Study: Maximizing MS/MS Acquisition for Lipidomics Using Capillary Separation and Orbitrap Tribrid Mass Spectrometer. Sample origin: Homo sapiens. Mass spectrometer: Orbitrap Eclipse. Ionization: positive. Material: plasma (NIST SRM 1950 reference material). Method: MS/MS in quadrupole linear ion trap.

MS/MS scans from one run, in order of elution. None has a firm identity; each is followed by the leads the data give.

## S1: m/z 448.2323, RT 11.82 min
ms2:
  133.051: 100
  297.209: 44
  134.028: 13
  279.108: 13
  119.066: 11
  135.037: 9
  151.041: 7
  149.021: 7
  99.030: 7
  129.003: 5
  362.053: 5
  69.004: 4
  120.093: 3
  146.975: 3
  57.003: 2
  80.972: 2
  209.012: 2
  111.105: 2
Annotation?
Ion formula probably C24H34NO7+. A better scan would help confirm this. (p = 0.89).
Fragment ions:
129.003 = CH5O7+
297.209 = C20H27NO+•

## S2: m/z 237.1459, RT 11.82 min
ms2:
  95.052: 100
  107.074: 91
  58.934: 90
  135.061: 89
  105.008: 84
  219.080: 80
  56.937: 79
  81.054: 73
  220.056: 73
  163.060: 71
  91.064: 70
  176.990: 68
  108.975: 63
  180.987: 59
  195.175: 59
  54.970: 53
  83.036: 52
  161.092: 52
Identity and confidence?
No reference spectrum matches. No confident formula.

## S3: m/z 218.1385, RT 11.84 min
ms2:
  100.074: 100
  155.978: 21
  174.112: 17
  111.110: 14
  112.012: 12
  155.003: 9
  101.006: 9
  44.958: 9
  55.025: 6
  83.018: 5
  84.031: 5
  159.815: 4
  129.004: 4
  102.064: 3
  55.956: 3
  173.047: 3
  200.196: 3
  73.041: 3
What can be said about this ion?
Ion formula probably C10H20NO4+.

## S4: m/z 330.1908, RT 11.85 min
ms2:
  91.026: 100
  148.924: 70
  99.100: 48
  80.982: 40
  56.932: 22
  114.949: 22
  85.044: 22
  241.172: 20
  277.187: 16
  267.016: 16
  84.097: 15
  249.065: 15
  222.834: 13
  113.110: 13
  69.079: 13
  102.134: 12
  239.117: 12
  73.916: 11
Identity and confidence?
Ion formula probably C16H28NO6+. Some main peaks are unassigned, so the spectrum may be mixed.

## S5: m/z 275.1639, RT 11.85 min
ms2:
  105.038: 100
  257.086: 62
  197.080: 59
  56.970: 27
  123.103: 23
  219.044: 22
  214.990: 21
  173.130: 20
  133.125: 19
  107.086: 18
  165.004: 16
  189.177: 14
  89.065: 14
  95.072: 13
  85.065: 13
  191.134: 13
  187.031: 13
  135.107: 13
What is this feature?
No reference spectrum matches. No confident formula.

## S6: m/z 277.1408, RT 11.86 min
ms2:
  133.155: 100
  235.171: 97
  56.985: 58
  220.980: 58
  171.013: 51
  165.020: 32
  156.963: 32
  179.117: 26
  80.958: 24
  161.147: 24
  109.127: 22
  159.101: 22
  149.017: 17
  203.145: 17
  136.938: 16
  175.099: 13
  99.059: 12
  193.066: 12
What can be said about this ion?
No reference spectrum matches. No confident formula.

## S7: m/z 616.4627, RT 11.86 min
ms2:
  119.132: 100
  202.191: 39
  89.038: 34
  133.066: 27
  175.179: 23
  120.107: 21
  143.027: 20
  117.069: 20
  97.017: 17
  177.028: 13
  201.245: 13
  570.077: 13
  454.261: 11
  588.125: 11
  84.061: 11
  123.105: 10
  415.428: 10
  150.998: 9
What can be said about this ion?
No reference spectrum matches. No confident formula.

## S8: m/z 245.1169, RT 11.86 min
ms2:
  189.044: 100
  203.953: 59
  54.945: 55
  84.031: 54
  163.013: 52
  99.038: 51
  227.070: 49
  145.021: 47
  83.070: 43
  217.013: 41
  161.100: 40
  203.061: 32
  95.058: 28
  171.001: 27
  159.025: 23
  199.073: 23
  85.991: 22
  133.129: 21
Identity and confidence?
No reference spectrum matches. No confident formula.

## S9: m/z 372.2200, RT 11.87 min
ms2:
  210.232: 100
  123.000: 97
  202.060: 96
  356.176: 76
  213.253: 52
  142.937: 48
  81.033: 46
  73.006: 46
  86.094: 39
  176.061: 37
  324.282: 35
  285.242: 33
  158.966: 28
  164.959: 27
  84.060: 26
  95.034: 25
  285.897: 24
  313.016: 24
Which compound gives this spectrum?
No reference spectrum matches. No confident formula.

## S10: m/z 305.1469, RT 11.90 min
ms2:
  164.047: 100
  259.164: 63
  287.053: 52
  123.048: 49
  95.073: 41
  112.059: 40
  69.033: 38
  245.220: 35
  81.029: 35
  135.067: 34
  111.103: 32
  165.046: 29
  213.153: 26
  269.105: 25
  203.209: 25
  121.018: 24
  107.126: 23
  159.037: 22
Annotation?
Ion formula probably C14H22N2NaO4+. This ion alone may not settle the call.

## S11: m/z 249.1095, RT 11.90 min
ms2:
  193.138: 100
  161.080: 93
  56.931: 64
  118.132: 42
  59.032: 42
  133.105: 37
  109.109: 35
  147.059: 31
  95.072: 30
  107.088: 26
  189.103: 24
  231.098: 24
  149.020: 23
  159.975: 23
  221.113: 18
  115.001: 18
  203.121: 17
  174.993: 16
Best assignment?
Ion formula probably C12H18NaO4+. This ion alone may not settle the call. Some main peaks are unassigned, so the spectrum may be mixed.

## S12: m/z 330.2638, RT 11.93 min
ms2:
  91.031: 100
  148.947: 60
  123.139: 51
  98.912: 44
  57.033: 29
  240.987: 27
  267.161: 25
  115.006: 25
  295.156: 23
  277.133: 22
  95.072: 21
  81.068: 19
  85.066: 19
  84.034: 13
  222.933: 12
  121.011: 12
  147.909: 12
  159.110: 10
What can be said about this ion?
Ion formula probably C18H36NO4+. Some main peaks are unassigned, so the spectrum may be mixed.

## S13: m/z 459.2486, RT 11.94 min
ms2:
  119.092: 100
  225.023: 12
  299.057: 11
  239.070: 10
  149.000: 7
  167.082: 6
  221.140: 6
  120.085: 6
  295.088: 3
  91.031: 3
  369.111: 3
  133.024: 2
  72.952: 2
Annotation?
Likely aluminium adduct ion: AlC18H39N3O7Na+. A better scan would help confirm this. (p = 0.69)

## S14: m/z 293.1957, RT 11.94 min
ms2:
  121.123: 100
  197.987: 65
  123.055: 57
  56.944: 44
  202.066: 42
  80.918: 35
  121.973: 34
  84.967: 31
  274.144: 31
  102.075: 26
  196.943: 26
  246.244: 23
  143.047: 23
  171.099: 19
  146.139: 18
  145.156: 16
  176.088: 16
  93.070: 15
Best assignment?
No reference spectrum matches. No confident formula.

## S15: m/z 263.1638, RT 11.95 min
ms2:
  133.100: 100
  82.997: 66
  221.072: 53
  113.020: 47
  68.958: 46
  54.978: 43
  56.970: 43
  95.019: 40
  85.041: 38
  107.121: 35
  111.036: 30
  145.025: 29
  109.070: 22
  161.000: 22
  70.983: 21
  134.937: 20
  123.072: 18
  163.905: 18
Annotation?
Ion formula probably C16H23O3+.

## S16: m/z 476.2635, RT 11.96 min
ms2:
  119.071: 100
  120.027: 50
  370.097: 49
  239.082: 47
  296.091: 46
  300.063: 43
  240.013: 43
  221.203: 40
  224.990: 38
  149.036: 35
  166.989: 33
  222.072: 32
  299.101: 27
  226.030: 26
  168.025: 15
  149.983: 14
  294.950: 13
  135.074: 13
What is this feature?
Likely siloxane background ion. A better scan would help confirm this. (p = 0.93)

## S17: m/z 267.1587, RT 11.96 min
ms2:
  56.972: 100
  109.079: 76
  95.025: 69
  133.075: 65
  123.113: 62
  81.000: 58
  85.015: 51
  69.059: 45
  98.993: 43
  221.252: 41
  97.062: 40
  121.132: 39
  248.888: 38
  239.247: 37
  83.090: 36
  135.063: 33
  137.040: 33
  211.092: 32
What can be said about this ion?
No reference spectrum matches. No confident formula.

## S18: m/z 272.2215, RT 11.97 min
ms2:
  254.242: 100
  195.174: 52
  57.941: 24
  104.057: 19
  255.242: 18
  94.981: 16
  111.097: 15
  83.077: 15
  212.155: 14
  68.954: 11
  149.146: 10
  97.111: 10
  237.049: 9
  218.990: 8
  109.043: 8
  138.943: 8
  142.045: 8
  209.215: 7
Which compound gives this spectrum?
Ion formula probably C15H30NO3+.

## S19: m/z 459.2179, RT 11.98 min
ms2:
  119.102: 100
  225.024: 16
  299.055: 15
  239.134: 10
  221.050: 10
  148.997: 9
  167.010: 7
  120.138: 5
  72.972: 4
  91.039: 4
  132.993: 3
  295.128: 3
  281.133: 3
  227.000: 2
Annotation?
Likely siloxane background ion. A better scan would help confirm this. (p = 0.93)

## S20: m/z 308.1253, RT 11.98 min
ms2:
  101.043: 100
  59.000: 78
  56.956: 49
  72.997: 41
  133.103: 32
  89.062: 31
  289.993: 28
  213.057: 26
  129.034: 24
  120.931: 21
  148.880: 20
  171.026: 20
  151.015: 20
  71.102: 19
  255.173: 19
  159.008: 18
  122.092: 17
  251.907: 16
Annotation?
Ion formula probably C17H19NNaO3+. This ion alone may not settle the call.

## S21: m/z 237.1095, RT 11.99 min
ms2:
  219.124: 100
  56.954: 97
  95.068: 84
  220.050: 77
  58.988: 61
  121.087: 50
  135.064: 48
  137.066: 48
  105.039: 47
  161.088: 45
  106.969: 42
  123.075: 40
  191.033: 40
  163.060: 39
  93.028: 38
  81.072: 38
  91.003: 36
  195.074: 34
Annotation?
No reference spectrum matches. No confident formula.

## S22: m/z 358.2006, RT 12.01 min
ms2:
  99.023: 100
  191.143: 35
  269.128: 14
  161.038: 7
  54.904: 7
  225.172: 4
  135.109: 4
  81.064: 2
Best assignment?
Ion formula probably C21H28NO4+. A better scan would help confirm this. (p = 0.81).
Fragment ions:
191.143 = C13H19O+ (loss of C8H9NO3)

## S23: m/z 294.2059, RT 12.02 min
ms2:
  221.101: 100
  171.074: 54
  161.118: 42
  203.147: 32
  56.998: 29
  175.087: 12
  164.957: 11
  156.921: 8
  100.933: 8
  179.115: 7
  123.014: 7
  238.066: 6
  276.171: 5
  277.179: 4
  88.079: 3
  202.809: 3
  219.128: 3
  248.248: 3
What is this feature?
Ion formula probably C17H28NO3+. A better scan would help confirm this. Some main peaks are unassigned, so the spectrum may be mixed.

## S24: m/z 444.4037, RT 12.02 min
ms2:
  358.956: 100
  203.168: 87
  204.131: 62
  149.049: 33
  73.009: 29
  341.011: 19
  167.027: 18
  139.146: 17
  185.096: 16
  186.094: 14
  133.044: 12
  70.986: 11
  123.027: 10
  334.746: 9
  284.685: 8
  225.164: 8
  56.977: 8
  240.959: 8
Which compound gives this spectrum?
Ion formula probably C26H54NO4+. A better scan would help confirm this. Some main peaks are unassigned, so the spectrum may be mixed.

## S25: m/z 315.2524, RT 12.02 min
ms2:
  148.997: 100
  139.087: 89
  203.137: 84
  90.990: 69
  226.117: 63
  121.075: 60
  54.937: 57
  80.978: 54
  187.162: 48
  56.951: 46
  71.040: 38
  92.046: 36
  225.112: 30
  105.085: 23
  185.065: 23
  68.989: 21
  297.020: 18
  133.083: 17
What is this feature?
Ion formula probably C18H35O4+. A better scan would help confirm this. Some main peaks are unassigned, so the spectrum may be mixed.
